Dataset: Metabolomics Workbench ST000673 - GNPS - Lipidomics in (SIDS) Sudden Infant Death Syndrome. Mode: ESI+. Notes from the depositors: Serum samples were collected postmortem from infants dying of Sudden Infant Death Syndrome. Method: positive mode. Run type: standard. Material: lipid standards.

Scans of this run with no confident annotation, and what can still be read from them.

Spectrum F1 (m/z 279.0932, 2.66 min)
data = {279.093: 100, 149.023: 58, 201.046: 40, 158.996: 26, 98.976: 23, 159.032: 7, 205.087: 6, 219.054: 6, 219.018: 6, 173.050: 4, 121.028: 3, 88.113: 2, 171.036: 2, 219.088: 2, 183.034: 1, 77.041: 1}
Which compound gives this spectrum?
Ion formula C18H16OP+; adduct and structure open.

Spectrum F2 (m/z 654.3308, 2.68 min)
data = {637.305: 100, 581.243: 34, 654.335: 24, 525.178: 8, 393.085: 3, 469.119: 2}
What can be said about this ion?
Tentative composition C33H54NO8P2+.
Candidates for C33H50O8P2 [M+NH4]+, with the chance of each: 36% CC(C)(C)c1ccc(OP2(=O)OCC3(CO2)COP(=O)(Oc2ccc(C(C)(C)C)cc2C(C)(C)C)OC3)c(C(C)(C)C)c1; 64% not listed
Annotated peaks: 525.178 = C25H35O8P2+; 581.243 = C29H43O8P2+ (C4H11N lost); 637.305 = C33H51O8P2+ (NH3 lost); 654.335 = C33H54NO8P2+ (precursor)

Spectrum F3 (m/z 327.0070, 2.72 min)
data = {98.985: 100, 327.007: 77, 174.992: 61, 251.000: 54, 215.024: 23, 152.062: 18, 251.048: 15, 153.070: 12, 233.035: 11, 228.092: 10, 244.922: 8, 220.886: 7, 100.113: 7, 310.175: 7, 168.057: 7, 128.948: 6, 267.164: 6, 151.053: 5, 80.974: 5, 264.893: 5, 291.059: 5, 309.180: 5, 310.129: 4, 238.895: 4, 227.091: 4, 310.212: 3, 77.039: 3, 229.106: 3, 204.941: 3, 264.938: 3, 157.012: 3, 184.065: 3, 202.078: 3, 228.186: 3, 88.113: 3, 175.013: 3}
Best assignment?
Likely formula C9H18Cl3O4P ([M+H]+, ion C9H19Cl3O4P+).

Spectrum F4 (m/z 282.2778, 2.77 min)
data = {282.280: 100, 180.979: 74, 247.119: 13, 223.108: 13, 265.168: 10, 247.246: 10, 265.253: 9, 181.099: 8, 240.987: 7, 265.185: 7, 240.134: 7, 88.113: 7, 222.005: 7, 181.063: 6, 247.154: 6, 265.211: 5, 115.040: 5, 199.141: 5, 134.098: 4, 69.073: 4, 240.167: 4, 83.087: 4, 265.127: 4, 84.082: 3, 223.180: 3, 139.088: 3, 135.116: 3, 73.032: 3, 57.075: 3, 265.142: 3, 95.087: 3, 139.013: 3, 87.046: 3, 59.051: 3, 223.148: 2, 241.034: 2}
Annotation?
Ion formula C18H36NO+; adduct and structure open. This scan alone may not settle the call.

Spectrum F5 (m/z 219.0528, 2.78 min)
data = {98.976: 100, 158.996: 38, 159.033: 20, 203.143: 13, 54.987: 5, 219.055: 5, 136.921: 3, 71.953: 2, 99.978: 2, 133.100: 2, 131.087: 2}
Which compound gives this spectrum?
Reads as metal adduct ion.

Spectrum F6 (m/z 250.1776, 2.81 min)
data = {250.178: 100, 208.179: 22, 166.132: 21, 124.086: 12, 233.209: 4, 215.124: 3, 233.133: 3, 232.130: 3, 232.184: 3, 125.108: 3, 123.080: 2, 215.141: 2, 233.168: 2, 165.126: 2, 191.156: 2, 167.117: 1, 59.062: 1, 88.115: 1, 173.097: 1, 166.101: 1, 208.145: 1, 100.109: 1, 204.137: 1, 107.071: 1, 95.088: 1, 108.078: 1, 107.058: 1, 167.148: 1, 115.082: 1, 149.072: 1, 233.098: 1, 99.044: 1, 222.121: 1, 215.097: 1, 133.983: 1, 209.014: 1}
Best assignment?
[M+Na]+ of C13H25NO2; a weak lead is 13-aminotridec-8-enoic acid, NCCCCC=CCCCCCCC(=O)O or something close to it. This ion alone may not settle the call.
Annotated peaks: 108.078 = C5H11NNa+; 123.080 = C8H11O+; 165.126 = C9H18NaO+ (C4H7NO lost); 204.137 = C11H19NNaO+ (C2H6O lost); 250.178 = C13H25NNaO2+ (precursor)

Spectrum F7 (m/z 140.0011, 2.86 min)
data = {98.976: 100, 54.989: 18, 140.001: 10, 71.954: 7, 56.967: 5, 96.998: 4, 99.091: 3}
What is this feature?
Reads as inorganic or metal-containing ion.

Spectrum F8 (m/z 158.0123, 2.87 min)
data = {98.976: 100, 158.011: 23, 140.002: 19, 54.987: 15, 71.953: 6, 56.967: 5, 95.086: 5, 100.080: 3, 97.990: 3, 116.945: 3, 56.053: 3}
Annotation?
Reads as inorganic or metal-containing ion.

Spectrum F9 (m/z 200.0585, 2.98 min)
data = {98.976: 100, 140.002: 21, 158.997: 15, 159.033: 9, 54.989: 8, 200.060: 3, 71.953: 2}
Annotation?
Likely calcium adduct ion: CaC7H14NO3+.

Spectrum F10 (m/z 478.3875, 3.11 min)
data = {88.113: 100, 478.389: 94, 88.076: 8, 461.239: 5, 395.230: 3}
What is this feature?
Tentative composition C29H52NO4+. This scan alone may not settle the call.

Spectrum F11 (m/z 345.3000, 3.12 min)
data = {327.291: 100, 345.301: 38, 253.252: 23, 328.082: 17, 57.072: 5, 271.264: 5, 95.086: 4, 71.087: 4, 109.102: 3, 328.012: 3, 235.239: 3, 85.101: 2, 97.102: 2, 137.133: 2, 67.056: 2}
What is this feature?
Tentatively the lipid MG 17:0 (C20H40O4, [M+H]+).
Annotated peaks: 95.086 = C7H11+; 253.252 = C17H33O+ (C3H8O3 lost); 271.264 = C17H35O2+ (C3H6O2 lost); 327.291 = C20H39O3+ (H2O lost); 345.301 = C20H41O4+ (precursor)

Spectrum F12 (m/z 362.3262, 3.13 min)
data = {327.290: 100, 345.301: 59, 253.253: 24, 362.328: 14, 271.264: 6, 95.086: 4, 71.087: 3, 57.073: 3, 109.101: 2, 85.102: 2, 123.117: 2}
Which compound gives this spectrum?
Likely the lipid MG 17:0 (C20H40O4, [M+NH4]+).
Annotated peaks: 253.253 = C17H33O+; 271.264 = C17H35O2+ (C3H9NO2 lost); 327.290 = C20H39O3+ (H2O + NH3 lost); 345.301 = C20H41O4+ (NH3 lost); 362.328 = C20H44NO4+ (precursor)

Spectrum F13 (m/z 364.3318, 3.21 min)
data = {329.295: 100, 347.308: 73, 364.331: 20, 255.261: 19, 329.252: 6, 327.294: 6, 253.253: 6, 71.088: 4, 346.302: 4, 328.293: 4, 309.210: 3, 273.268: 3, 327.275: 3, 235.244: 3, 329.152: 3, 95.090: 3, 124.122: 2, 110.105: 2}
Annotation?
Mass differences fit NH3 to 347.308, H2O + NH3 to 329.295. Candidate ion formulas, none certain: C22H42N3O+ (score 0.96, explains 42%). The first would be C22H41N3O as [M+H]+. Assuming C22H42N3O+: peaks explained: 347.308 C22H39N2O+, 329.295 C22H37N2+, 253.253 C17H33O+.

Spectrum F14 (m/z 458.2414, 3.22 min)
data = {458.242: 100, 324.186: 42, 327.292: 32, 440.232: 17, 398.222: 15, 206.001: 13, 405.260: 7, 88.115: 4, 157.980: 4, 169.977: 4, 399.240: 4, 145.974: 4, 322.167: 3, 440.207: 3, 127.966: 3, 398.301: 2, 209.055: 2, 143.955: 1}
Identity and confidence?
Mass differences fit H2O to 440.232, C2H4O2 to 398.222.

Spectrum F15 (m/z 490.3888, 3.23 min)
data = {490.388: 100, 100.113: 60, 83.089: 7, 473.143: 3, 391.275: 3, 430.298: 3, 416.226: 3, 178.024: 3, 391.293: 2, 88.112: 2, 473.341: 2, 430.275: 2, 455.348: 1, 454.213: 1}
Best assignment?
Tentative composition C30H52NO4+. This scan alone may not settle the call.
Annotated peaks: 100.113 = C6H14N+; 490.388 = C30H52NO4+ (precursor)
